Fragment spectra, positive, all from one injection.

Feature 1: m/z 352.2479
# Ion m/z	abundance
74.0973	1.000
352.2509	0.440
Composition C20H34NO4+; not identified further. This scan alone may not settle the call. (p = 0.93). RT = 11.3 min.
Peaks:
  m/z 74.0973 C4H12N+
  m/z 352.2509 C20H34NO4+ (precursor)

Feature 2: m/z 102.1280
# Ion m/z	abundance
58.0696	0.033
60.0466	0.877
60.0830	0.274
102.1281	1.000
Ion formula probably C6H16N+. RT = 7.8 min

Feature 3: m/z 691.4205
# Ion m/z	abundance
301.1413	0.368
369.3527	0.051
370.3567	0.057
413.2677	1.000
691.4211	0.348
Ion formula probably C40H60NaO8+. (p = 0.68). RT = 11.5 min.
Peaks:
  m/z 301.1413 C16H22NaO4+
  m/z 369.3527 C27H45+
  m/z 691.4211 C40H60NaO8+ (precursor)

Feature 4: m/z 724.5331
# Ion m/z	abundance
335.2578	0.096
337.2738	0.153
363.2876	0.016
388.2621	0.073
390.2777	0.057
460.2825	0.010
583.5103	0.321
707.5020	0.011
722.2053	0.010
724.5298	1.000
A weak lead: PE O-36:5, C41H74NO7P, [M+H]+. (p = 0.59). RT = 6.4 min.
Peaks:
  m/z 335.2578 C21H35O3+
  m/z 337.2738 C21H37O3+
  m/z 363.2876 C23H39O3+
  m/z 583.5103 C39H67O3+
  m/z 724.5298 C41H75NO7P+ (precursor)

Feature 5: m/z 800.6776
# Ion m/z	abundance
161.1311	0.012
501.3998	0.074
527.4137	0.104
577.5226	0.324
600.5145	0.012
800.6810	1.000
Ion formula probably C50H90NO6+. (p = 0.83). RT = 9.6 min.
Peaks:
  m/z 577.5226 C40H67NO+•
  m/z 800.6810 C50H90NO6+ (precursor)

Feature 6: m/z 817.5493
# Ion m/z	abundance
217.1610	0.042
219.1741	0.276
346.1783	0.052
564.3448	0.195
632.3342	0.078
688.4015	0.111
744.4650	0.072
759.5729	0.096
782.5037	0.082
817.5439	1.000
C48H73N4O7+; most likely C48H69N3O7 as [M+NH4]+. No structure assigned. Class: Benzene and substituted derivatives. (p = 0.72). RT = 5.3 min.
Ranked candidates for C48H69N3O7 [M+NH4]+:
  0.12 CC(C)(C)c1cc(Cn2c(=O)n(Cc3cc(C(C)(C)C)c(O)c(C(C)(C)C)c3)c(=O)n(C(O)c3cc(C(C)(C)C)c(O)c(C(C)(C)C)c3)c2=O)cc(C(C)(C)C)c1O (in silico)
  0.04 CC(C)(C)c1cc(Cn2c(=O)n(Cc3cc(C(C)(C)C)c(O)c(C(C)(C)C)c3)c(=O)n(Cc3cc(C(C)(C)C)c(O)c(C(C)(C)CO)c3)c2=O)cc(C(C)(C)C)c1O (in silico)
  0.84 none of these
Peaks:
  m/z 219.1741 C15H23O+
  m/z 564.3448 C33H46N3O5+
  m/z 632.3342 C36H46N3O7+
  m/z 817.5439 C48H73N4O7+ (precursor)

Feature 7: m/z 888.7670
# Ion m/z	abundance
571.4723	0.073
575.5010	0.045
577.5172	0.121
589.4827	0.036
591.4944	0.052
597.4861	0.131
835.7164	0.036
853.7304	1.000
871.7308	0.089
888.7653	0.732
C55H102NO7+; most likely C55H98O7 as [M+NH4]+. No structure assigned. Class: Glycerolipids. (p = 0.95). RT = 9.1 min.
Peaks:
  m/z 571.4723 C37H63O4+
  m/z 575.5010 C37H67O4+
  m/z 577.5172 C37H69O4+
  m/z 853.7304 C55H97O6+ (loss of H2O + NH3)
  m/z 888.7653 C55H102NO7+ (precursor)

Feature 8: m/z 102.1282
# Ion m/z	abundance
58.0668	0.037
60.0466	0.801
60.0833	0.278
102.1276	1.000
Ion formula probably C6H16N+. RT = 8.4 min

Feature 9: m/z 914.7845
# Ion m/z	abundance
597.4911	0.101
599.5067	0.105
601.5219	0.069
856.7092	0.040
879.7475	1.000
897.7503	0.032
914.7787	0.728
Ion formula probably C57H104NO7+. RT = 9.0 min.
Peaks:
  m/z 597.4911 C39H65O4+
  m/z 599.5067 C39H67O4+
  m/z 601.5219 C39H69O4+
  m/z 879.7475 C57H99O6+ (loss of H2O + NH3)
  m/z 914.7787 C57H104NO7+ (precursor)

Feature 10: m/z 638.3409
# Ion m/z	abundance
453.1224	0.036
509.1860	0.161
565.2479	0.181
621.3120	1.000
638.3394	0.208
Ion formula probably C33H54NO7P2+. (p = 0.59). RT = 4.9 min.
Ranked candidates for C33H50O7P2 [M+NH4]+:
  0.39 CC(C)(C)c1ccc(OP2OCC3(CO2)COP(=O)(Oc2ccc(C(C)(C)C)cc2C(C)(C)C)OC3)c(C(C)(C)C)c1
  0.61 none of these
Peaks:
  m/z 509.1860 C25H35O7P2+
  m/z 565.2479 C29H43O7P2+ (loss of C4H11N)
  m/z 621.3120 C33H51O7P2+ (loss of NH3)
  m/z 638.3394 C33H54NO7P2+ (precursor)

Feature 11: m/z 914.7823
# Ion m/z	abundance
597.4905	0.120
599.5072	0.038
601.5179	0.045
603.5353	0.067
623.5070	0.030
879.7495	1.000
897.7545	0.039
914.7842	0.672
Composition C57H104NO7+; not identified further. RT = 9.1 min

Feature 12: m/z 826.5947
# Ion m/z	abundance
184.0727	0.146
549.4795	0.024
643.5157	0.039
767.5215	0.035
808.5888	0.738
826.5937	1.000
C46H85NO9P+; most likely C46H84NO9P as [M+H]+. No structure assigned. (p = 0.74). RT = 5.2 min.
Peaks:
  m/z 184.0727 C5H15NO4P+
  m/z 767.5215 C43H76O9P+ (loss of C3H9N)
  m/z 808.5888 C46H83NO8P+ (loss of H2O)
  m/z 826.5937 C46H85NO9P+ (precursor)

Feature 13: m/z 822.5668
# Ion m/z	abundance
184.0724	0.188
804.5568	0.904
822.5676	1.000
Probably PC 38:6;O, C46H80NO9P, as [M+H]+. (p = 0.83). RT = 4.6 min.
Peaks:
  m/z 184.0724 C5H15NO4P+
  m/z 804.5568 C46H79NO8P+ (loss of H2O)
  m/z 822.5676 C46H81NO9P+ (precursor)

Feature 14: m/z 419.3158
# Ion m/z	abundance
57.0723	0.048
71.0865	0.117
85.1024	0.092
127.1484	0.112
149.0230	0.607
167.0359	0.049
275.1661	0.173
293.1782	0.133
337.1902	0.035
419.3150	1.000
Small ions: 127.1484 C9H19+. Candidate ion formulas, none certain: C26H43O4+ (score 0.20, explains 29%). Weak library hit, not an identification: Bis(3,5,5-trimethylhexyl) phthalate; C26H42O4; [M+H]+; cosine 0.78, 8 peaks. RT = 4.6 min

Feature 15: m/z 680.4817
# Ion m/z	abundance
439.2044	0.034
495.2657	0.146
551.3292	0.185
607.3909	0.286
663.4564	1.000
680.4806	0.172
[M+NH4]+ of C42H63O4P; best candidate, uncertain: Tris(2,4-di-tert-butylphenyl)phosphate, CC(C)(C)c1ccc(OP(=O)(Oc2ccc(C(C)(C)C)cc2C(C)(C)C)Oc2ccc(C(C)(C)C)cc2C(C)(C)C)c(C(C)(C)C)c1. Class: Organic phosphoric acids and derivatives. (p = 0.58). RT = 7.9 min.
Ranked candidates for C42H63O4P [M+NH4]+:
  0.58 Tris(2,4-di-tert-butylphenyl)phosphate, CC(C)(C)c1ccc(OP(=O)(Oc2ccc(C(C)(C)C)cc2C(C)(C)C)Oc2ccc(C(C)(C)C)cc2C(C)(C)C)c(C(C)(C)C)c1
  0.42 none of these
Peaks:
  m/z 495.2657 C30H40O4P+
  m/z 551.3292 C34H48O4P+
  m/z 607.3909 C38H56O4P+ (loss of C4H11N)
  m/z 663.4564 C42H64O4P+ (loss of NH3)
  m/z 680.4806 C42H67NO4P+ (precursor)

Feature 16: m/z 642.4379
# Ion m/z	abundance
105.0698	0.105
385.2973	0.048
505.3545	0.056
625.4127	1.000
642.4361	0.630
Ion formula probably C38H60NO7+. (p = 0.51). RT = 5.0 min.
Ranked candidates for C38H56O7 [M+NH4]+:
  0.10 CCCCCCCCCCCCCCCC(=O)OCC(O)C1OC(c2ccc(C)cc2)OC2COC(c3ccc(C)cc3)OC21 (in silico)
  0.90 none of these
Peaks:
  m/z 105.0698 C8H9+
  m/z 505.3545 C30H49O6+
  m/z 625.4127 C38H57O7+ (loss of NH3)
  m/z 642.4361 C38H60NO7+ (precursor)

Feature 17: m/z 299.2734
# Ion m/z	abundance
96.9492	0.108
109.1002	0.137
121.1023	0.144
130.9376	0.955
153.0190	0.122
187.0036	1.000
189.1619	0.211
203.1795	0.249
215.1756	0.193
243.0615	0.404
No annotation. RT = 10.9 min

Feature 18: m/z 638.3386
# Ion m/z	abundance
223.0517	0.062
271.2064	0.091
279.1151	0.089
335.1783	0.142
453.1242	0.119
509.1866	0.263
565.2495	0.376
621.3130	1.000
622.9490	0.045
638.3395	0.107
Ion formula probably C33H54NO7P2+. (p = 0.59). RT = 4.8 min.
Ranked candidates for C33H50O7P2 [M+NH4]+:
  0.39 CC(C)(C)c1ccc(OP2OCC3(CO2)COP(=O)(Oc2ccc(C(C)(C)C)cc2C(C)(C)C)OC3)c(C(C)(C)C)c1
  0.61 none of these
Peaks:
  m/z 223.0517 C11H12O3P+
  m/z 271.2064 C19H27O+
  m/z 279.1151 C15H20O3P+
  m/z 453.1242 C21H27O7P2+
  m/z 509.1866 C25H35O7P2+
  m/z 565.2495 C29H43O7P2+ (loss of C4H11N)
  m/z 621.3130 C33H51O7P2+ (loss of NH3)
  m/z 638.3395 C33H54NO7P2+ (precursor)

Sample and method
Sample: run type: pooled QC; method: reversed-phase LC-MS positive mode QTOF
Data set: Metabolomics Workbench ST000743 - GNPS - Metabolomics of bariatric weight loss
Keywords: Metabolomics Workbench, ST000743, MS analysis
Accession: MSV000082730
